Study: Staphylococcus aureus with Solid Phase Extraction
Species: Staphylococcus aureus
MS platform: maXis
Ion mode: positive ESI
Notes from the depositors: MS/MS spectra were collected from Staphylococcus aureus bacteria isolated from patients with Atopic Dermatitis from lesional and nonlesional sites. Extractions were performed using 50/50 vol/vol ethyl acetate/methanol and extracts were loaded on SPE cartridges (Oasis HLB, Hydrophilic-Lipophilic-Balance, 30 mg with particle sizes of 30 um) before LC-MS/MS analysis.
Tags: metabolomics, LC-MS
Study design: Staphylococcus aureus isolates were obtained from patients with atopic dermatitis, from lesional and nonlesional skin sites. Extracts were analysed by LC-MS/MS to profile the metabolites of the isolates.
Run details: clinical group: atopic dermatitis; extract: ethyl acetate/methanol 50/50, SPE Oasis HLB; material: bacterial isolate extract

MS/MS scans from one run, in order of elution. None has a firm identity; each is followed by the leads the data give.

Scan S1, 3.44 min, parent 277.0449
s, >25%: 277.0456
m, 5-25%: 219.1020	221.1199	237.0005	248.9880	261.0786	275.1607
Ion formula probably C15H10NaO4+. This ion alone may not settle the call.

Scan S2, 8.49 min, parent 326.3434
s, >25%: 284.2932 [C18H38NO+]	326.3407 [C21H44NO+ (precursor)]
m, 5-25%: 97.1010 [C7H13+]	175.0186	186.9730	192.0311	217.1955	251.9133	252.2679 [C17H34N+]	284.2652	285.2707	285.2992	292.1064	316.9000
w, <5%: 286.3071 [C18H40NO+]
Ion formula probably C21H44NO+. This scan alone may not settle the call. Confidence 0.90.
Chance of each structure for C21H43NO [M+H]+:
  N-propan-2-yloctadecanamide, CCCCCCCCCCCCCCCCCC(=O)NC(C)C (22%)
  16-methyl-N-propan-2-ylheptadecanamide, CC(C)CCCCCCCCCCCCCCC(=O)NC(C)C (8%)
  not listed (70%)

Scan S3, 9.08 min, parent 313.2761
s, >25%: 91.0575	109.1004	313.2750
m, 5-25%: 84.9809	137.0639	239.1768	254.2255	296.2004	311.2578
Ion formula probably C19H37O3+. May be an in-source fragment.

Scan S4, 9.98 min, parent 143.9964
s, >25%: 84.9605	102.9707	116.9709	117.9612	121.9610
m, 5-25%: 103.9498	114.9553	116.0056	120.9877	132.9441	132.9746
Reads as inorganic or metal-containing ion. This scan alone may not settle the call. Confidence 0.78.
